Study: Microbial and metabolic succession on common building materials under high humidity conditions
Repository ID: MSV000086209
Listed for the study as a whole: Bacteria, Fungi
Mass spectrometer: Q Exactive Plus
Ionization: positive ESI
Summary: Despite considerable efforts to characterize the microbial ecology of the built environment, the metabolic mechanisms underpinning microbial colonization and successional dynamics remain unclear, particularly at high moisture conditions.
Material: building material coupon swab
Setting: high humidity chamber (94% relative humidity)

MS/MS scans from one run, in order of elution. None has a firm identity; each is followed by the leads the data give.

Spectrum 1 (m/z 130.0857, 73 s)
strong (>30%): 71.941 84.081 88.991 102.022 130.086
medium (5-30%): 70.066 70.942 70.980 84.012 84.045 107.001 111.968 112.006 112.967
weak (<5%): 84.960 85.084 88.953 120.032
The ion is C6H12NO2+. This scan alone may not settle the call. Some main peaks are unassigned, so the spectrum may be mixed.

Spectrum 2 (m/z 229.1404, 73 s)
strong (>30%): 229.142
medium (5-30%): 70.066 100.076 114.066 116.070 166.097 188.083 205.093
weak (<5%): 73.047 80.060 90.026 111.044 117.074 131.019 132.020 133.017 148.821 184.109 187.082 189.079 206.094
Not annotated.

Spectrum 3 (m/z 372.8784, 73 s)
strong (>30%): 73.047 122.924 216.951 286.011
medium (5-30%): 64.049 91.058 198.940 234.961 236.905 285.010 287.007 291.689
Likely inorganic or metal-containing ion. Confidence 0.80.

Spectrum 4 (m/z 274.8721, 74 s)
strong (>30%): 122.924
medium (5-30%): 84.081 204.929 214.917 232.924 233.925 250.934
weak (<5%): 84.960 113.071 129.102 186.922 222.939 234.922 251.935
Likely inorganic or metal-containing ion. Confidence 0.80.

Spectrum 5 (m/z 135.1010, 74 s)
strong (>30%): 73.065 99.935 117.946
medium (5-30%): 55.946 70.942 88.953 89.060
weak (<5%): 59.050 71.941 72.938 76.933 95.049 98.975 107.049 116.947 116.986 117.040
The ion is C6H15O3+. Some main peaks are unassigned, so the spectrum may be mixed.

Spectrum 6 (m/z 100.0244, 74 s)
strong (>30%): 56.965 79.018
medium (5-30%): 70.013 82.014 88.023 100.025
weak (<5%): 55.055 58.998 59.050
Precursor loses H2O to 82.014, CH2O to 70.013.

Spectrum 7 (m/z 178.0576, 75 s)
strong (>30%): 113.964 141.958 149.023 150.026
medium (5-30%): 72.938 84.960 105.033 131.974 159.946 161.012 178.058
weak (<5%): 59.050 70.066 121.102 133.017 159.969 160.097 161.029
Best ion formula, uncertain: C10H9O3+. The selected precursor is its M+1 isotope peak.

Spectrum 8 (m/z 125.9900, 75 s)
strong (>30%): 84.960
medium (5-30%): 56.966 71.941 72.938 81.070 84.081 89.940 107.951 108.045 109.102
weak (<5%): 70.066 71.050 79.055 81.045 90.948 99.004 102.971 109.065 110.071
Likely inorganic or metal-containing ion. Confidence 0.80.

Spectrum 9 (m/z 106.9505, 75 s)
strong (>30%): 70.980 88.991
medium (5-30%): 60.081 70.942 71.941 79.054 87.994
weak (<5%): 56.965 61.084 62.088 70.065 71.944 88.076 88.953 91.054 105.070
Not annotated.

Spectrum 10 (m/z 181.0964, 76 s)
strong (>30%): 87.044 [C4H7O2+ (loss of C5H6N2)] 95.061 [C5H7N2+ (loss of C4H6O2)]
medium (5-30%): 86.060 [C4H8NO+ (loss of C5H5NO)] 96.045 [C5H6NO+ (loss of C4H7NO)] 96.972 99.935 111.968 112.967 117.946 140.961 163.940 181.097 [precursor]
weak (<5%): 89.060 105.034 135.945 158.972
Best ion formula, uncertain: C9H13N2O2+. Confidence 0.77.

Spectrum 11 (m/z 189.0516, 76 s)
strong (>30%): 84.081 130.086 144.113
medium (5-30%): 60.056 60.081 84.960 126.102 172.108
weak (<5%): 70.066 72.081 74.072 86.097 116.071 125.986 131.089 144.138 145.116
No annotation.

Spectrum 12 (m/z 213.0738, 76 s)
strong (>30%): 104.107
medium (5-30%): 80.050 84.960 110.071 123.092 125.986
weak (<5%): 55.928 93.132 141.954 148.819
By mass alone: 110.071 C5H8N3+, 80.050 C5H6N+.

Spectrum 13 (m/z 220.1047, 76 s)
strong (>30%): 133.037 [C5H6N2NaO+ (loss of C4H9NO)] 146.068 [C6H9N3Na+ (loss of C3H6O2)] 220.105 [precursor]
medium (5-30%): 56.050 [C3H6N+ (loss of C6H9N2NaO2)] 72.081 [C4H10N+ (loss of C5H5N2NaO2)] 74.060 [C3H8NO+ (loss of C6H7N2NaO)] 81.000 84.960 90.977 110.060 [C6H8NO+ (loss of C3H7N2NaO)] 117.042 [C5H6N2Na+ (loss of C4H9NO2)] 120.066 130.008 130.086 [C6H12NO2+ (loss of C3H3N2Na)] 135.117 148.060 159.050 161.092 175.064 176.115 [C8H15N3Na+ (loss of CO2)] 177.857 201.974 202.971 203.058 203.076 206.879
weak (<5%): 68.964 132.978
Likely formula C9H15N3O2 ([M+Na]+, ion C9H15N3NaO2+). Class: Carboxylic acids and derivatives. Confidence 0.76.
Structure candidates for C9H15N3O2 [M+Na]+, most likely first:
- 2-[ethyl(methyl)amino]-3-(1H-imidazol-5-yl)propanoic acid, CCN(C)C(Cc1cnc[nH]1)C(=O)O: 0.33
- Hercynine, C[N+](C)(C)C(Cc1cnc[nH]1)C(=O)[O-]: 0.10
- something else: 0.57

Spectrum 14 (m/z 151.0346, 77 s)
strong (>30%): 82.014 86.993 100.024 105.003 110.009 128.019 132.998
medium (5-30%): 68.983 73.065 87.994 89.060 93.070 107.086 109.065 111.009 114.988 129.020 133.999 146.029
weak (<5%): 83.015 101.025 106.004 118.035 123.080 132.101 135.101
Probably not a sample metabolite as such: magnesium adduct ion, MgC5H7N2O2+. Confidence 0.75.

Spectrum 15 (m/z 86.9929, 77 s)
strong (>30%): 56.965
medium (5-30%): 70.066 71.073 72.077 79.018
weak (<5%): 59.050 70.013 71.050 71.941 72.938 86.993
Likely inorganic or metal-containing ion. Confidence 0.80.

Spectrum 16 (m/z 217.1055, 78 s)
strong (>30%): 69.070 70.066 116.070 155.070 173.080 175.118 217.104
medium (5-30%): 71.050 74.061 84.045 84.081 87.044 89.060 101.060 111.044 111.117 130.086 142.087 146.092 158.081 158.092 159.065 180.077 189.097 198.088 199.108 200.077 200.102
By mass alone: 158.092 C6H12N3O2+, 146.092 C5H12N3O2+, 142.087 C7H12NO2+, 111.117 C8H15+, 111.044 C6H7O2+, 101.060 C5H9O2+, 89.060 C4H9O2+, 87.044 C4H7O2+, 84.081 C5H10N+, 84.045 C4H6NO+, 74.061 C3H8NO+, 71.050 C4H7O+, 70.066 C4H8N+.

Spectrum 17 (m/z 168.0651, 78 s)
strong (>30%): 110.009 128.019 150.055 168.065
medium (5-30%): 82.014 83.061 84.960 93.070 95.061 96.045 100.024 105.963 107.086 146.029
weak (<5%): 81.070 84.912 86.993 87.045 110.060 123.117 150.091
Best ion formula, uncertain: C8H10NO3+. Some main peaks are unassigned, so the spectrum may be mixed.

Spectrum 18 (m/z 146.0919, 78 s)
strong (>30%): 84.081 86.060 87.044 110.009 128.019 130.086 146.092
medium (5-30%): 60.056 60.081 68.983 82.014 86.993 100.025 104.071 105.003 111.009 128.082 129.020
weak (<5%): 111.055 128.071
Likely formula C5H11N3O2 ([M+H]+, ion C5H12N3O2+).

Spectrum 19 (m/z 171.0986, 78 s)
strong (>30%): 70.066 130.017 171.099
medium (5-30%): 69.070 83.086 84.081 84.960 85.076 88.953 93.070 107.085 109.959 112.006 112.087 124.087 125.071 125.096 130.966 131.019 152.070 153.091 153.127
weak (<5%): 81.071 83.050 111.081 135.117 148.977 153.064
By mass alone: 124.087 C6H10N3+.
